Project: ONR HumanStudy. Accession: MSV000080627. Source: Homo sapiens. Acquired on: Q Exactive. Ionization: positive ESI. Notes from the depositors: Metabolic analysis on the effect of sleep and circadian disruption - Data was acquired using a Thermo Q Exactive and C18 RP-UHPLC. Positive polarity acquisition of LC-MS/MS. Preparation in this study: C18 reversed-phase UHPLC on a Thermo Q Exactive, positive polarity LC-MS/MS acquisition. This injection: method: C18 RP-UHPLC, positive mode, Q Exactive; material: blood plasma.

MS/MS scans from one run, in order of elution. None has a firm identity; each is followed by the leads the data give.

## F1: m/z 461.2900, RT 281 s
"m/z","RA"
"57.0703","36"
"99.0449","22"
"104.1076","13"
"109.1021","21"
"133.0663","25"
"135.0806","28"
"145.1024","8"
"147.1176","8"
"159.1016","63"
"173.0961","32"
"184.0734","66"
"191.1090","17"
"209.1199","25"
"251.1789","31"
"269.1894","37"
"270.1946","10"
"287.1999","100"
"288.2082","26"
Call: Small ions: 147.1176 C11H15+, 135.0806 C9H11O+, 104.1076 C5H14NO+, 99.0449 C5H7O2+, 57.0703 C4H9+.

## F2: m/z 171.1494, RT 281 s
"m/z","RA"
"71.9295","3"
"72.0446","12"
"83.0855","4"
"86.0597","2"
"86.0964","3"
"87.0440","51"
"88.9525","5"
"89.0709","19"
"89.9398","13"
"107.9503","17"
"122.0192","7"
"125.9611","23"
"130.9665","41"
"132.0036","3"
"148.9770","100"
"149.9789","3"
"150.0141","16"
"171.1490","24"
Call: Tentative composition C9H19N2O+. Much of the strong signal is not assigned to this ion.

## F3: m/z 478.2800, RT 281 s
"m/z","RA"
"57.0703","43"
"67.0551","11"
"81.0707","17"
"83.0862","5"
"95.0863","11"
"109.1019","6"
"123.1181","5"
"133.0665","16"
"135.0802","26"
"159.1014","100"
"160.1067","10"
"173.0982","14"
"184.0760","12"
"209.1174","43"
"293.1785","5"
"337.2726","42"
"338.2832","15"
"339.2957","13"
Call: Tentative composition C26H40NO7+. (p = 0.59).
Annotated peaks: 57.0703 C4H9+; 67.0551 C5H7+; 81.0707 C6H9+; 83.0862 C6H11+; 95.0863 C7H11+; 109.1019 C8H13+; 135.0802 C9H11O+; 159.1014 C8H15O3+; 184.0760 C12H10NO+; 209.1174 C12H17O3+; 337.2726 C21H37O3+; 338.2832 C24H36N+

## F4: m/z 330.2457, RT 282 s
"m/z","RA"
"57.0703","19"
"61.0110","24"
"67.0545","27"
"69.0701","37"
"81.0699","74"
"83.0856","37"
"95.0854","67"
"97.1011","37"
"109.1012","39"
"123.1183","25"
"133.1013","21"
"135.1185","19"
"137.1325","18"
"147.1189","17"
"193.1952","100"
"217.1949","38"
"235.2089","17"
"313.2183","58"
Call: Losses from the precursor: NH3 to 313.2183. Formula candidates: C18H36NO2S+ (81% of fragment height). The first would be C18H35NO2S as [M+H]+. If C18H36NO2S+: fragment formulas: 313.2183 C18H33O2S+, 217.1949 C16H25+, 193.1952 C14H25+, 137.1325 C10H17+, 133.1013 C10H13+, 109.1012 C8H13+, 97.1011 C7H13+, 95.0854 C7H11+, 83.0856 C6H11+, 81.0699 C6H9+, 69.0701 C5H9+, 67.0545 C5H7+, 61.0110 C2H5S+, 57.0703 C4H9+.

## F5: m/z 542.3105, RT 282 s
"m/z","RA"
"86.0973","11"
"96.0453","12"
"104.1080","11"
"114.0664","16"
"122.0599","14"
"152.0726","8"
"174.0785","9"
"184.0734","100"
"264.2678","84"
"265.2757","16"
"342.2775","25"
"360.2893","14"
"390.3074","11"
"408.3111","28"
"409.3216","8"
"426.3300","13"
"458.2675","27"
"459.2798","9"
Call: Tentative composition C24H49NO10P+. A better scan would help confirm this. (p = 0.71).
Annotated peaks: 86.0973 C5H12N+; 96.0453 C5H6NO+; 122.0599 C7H8NO+; 184.0734 C5H15NO4P+; 264.2678 C18H34N+; 342.2775 C23H36NO+; 360.2893 C23H38NO2+; 458.2675 C23H41NO6P+ (loss of CH8O4)

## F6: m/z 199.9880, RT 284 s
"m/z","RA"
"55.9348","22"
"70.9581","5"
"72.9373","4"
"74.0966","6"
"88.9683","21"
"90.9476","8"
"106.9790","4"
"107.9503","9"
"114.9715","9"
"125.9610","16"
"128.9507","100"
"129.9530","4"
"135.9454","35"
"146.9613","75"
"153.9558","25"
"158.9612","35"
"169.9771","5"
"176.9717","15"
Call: Reads as inorganic or metal-containing ion. (p = 0.80)

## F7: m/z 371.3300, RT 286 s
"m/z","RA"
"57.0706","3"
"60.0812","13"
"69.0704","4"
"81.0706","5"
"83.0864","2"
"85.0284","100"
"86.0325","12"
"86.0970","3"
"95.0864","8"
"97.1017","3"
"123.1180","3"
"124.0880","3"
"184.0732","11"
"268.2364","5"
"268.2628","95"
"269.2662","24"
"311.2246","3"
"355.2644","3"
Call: Small ions: 95.0864 C7H11+, 85.0284 C4H5O2+, 81.0706 C6H9+, 60.0812 C3H10N+. Often a marker: 85.0284 (the acylcarnitine marker); isomers are possible.

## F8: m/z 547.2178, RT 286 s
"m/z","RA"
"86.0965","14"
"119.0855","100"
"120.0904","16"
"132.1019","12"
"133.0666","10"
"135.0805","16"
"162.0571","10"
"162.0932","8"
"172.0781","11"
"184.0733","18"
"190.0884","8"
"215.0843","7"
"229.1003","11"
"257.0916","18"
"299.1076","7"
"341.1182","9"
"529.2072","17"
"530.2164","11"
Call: Losses from the precursor: H2O to 529.2072. Small ions: 135.0805 C9H11O+, 119.0855 C9H11+, 86.0965 C5H12N+.

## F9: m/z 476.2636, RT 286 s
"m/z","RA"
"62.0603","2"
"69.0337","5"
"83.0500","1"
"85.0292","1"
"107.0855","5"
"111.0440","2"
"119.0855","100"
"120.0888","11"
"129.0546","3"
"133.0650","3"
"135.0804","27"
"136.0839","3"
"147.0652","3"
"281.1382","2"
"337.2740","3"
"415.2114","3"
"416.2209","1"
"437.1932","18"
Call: Formula candidates: C26H38NO7+ (78% of fragment height). If C26H38NO7+: assigned ions: 135.0804 C9H11O+, 119.0855 C9H11+, 107.0855 C8H11+, 69.0337 C4H5O+.

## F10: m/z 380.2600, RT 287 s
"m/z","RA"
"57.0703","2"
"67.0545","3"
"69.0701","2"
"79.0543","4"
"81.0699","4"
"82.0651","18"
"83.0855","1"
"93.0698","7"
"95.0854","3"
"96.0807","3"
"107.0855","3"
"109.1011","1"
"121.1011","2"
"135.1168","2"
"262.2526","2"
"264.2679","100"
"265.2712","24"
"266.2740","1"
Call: Small ions: 93.0698 C7H9+, 82.0651 C5H8N+.

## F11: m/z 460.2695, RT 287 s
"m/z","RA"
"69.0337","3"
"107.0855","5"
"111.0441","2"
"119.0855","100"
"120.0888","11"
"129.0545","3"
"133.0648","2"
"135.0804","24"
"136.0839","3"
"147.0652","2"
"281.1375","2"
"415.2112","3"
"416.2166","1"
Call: Small ions: 119.0855 C9H11+. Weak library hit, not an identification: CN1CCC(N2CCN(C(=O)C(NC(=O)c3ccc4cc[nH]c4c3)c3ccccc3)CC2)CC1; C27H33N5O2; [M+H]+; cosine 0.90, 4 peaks.

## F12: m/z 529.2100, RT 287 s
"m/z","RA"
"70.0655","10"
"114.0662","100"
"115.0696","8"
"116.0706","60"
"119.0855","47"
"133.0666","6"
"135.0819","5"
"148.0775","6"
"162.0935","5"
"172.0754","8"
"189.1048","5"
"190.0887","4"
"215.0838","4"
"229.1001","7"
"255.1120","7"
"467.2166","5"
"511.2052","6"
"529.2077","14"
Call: Small ions: 119.0855 C9H11+, 116.0706 C5H10NO2+, 70.0655 C4H8N+.

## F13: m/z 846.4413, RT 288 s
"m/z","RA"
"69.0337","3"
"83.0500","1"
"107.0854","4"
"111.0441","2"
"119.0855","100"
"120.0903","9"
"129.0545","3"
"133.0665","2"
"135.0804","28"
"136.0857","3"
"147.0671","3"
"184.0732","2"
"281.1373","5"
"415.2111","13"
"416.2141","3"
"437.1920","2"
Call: Tentative composition C48H64NO12+. Another ion of the same compound would help confirm this. (p = 0.69).
Annotated peaks: 119.0855 C9H11+; 135.0804 C9H11O+; 281.1373 C15H21O5+; 415.2111 C24H31O6+

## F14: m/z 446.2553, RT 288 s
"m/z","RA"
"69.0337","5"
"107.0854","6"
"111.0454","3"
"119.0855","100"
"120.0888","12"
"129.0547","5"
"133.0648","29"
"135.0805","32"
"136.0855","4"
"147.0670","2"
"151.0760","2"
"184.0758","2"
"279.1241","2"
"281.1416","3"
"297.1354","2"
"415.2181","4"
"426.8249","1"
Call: C25H36NO6+; most likely C25H32O6 as [M+NH4]+. No structure assigned. (p = 0.88).
Annotated peaks: 69.0337 C4H5O+; 107.0854 C8H11+; 119.0855 C9H11+; 129.0547 C6H9O3+; 133.0648 C9H9O+; 135.0805 C9H11O+
Ranked candidates for C25H32O6 [M+NH4]+: Cc1ccc(C2OC(C(O)CO)C3OC(c4ccc(C)c(C)c4)OC(C)C3O2)cc1C (0.13); Cc1ccc(C2OC3COC(c4ccc(C(C)C)cc4)OC3C(C(O)CO)O2)cc1C (0.09); Cc1ccc(C2OCC3OC(c4ccc(C(C)C)cc4)OC(C(O)CO)C3O2)cc1C (0.05); none of these (0.73)

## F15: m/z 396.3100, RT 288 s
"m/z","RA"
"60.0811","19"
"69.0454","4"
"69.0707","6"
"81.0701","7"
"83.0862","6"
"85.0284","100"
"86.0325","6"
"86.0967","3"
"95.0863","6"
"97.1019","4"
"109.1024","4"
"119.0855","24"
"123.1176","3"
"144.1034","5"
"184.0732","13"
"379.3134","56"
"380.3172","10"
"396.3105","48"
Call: Probably CAR 16:2, C23H42NO4, as [M]+. (p = 0.77).
Annotated peaks: 60.0811 C3H10N+; 69.0707 C5H9+; 81.0701 C6H9+; 83.0862 C6H11+; 85.0284 C4H5O2+; 95.0863 C7H11+; 119.0855 C9H11+; 184.0732 C9H12O4+•; 396.3105 C23H42NO4+ (precursor)

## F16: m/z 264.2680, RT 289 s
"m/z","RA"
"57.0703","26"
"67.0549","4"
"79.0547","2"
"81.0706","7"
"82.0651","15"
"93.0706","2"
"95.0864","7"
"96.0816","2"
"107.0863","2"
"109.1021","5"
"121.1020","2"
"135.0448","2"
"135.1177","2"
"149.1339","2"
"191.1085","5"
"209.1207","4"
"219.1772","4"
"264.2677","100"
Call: Ion formula C18H34N+; adduct and structure open. A better scan would help confirm this. (p = 0.94).
Annotated peaks: 57.0703 C4H9+; 67.0549 C5H7+; 79.0547 C6H7+; 81.0706 C6H9+; 82.0651 C5H8N+; 93.0706 C7H9+; 95.0864 C7H11+; 96.0816 C6H10N+; 107.0863 C8H11+; 109.1021 C8H13+; 121.1020 C9H13+; 135.1177 C10H15+; 264.2677 C18H34N+ (precursor)

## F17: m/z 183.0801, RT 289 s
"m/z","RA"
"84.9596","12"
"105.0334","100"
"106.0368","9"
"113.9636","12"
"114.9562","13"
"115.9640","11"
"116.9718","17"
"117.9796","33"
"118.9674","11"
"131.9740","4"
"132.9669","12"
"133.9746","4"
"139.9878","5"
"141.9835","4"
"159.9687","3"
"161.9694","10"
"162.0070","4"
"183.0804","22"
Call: [M+H]+ of C13H10O, probably Benzophenone, O=C(c1ccccc1)c1ccccc1.

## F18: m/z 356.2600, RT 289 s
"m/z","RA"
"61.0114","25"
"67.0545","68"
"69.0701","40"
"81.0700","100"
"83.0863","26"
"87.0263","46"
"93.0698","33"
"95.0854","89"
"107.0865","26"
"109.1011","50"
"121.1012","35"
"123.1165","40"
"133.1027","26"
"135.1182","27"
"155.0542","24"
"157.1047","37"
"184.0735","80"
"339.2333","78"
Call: Losses from the precursor: NH3 to 339.2333. Small ions: 123.1165 C9H15+, 121.1012 C9H13+, 109.1011 C8H13+, 95.0854 C7H11+, 93.0698 C7H9+, 83.0863 C6H11+, 81.0700 C6H9+, 69.0701 C5H9+, 67.0545 C5H7+.

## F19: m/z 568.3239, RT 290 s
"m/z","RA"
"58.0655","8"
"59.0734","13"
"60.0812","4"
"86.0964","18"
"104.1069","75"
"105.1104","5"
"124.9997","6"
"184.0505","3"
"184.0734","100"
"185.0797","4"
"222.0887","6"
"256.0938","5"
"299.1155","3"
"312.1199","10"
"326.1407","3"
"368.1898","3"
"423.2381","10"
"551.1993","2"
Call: A weak lead: PC 18:1;O2, C26H50NO10P, [M+H]+. (p = 0.66).
Annotated peaks: 58.0655 C3H8N+; 60.0812 C3H10N+; 86.0964 C5H12N+; 104.1069 C5H14NO+; 124.9997 C2H6O4P+; 184.0734 C5H15NO4P+; 222.0887 C8H17NO4P+; 256.0938 C8H19NO6P+; 312.1199 C11H23NO7P+; 423.2381 C23H35O7+

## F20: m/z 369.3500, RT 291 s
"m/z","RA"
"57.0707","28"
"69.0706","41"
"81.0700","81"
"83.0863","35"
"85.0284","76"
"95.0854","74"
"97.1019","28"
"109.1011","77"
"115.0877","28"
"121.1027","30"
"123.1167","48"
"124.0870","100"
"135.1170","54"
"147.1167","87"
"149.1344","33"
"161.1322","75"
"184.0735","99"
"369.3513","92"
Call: Small ions: 161.1322 C12H17+, 147.1167 C11H15+, 135.1170 C10H15+, 123.1167 C9H15+, 109.1011 C8H13+, 97.1019 C7H13+, 95.0854 C7H11+, 85.0284 C4H5O2+, 83.0863 C6H11+, 81.0700 C6H9+, 69.0706 C5H9+, 57.0707 C4H9+.

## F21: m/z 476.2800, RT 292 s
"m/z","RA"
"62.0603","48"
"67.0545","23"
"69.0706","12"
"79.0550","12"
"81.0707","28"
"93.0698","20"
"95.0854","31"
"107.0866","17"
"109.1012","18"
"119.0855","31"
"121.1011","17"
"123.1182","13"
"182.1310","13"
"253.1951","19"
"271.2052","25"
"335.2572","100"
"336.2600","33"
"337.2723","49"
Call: Tentative composition C23H43NO7P+. Class: Glycerophospholipids. A better scan would help confirm this. (p = 0.85).
Annotated peaks: 62.0603 C2H8NO+; 67.0545 C5H7+; 69.0706 C5H9+; 79.0550 C6H7+; 81.0707 C6H9+; 93.0698 C7H9+; 95.0854 C7H11+; 109.1012 C8H13+; 119.0855 C9H11+; 121.1011 C9H13+; 253.1951 C19H25+; 335.2572 C21H35O3+; 337.2723 C21H37O3+

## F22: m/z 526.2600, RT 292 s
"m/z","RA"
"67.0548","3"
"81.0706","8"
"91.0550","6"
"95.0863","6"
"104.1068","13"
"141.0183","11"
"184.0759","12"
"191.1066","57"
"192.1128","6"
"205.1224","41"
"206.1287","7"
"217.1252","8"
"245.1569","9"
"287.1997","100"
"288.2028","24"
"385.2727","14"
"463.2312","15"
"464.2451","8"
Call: C26H40NO10+; most likely C26H36O10 as [M+NH4]+. No structure assigned. (p = 0.88).
Annotated peaks: 81.0706 C6H9+; 91.0550 C7H7+; 95.0863 C7H11+; 141.0183 C6H5O4+; 184.0759 C12H10NO+; 191.1066 C12H15O2+; 205.1224 C13H17O2+; 287.1997 C19H27O2+; 385.2727 C25H37O3+; 463.2312 C25H35O8+ (loss of CH5NO2)

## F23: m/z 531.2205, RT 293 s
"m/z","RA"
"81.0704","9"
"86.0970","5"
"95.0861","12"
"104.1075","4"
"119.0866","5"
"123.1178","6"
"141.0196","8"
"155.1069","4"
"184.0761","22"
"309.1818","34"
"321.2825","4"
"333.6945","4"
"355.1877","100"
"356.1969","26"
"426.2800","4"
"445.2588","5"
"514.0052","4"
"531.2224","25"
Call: Tentative composition C26H36NaO10+. Another ion of the same compound would help confirm this. (p = 0.84).
Annotated peaks: 81.0704 C6H9+; 95.0861 C7H11+; 309.1818 C19H26NaO2+; 355.1877 C20H28NaO4+; 531.2224 C26H36NaO10+ (precursor)

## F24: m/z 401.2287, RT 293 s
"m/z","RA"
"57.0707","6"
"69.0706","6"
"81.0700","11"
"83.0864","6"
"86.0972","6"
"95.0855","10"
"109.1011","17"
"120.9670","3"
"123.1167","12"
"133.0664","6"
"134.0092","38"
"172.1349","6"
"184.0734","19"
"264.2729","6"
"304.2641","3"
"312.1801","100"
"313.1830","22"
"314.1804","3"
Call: Tentative composition C22H34NaO5+. Another ion of the same compound would help confirm this. Much of the strong signal is not assigned to this ion.

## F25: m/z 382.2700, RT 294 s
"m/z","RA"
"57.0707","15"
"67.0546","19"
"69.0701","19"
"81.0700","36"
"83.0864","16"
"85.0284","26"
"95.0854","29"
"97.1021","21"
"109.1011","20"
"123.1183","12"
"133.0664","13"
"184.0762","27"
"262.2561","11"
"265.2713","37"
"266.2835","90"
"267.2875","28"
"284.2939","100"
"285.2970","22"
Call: A weak lead: SPBP 18:0;O2, C18H40NO5P, [M+H]+. (p = 0.64).
Annotated peaks: 57.0707 C4H9+; 67.0546 C5H7+; 69.0701 C5H9+; 81.0700 C6H9+; 83.0864 C6H11+; 85.0284 C4H5O2+; 95.0854 C7H11+; 97.1021 C7H13+; 109.1011 C8H13+; 284.2939 C18H38NO+ (loss of H3PO4)
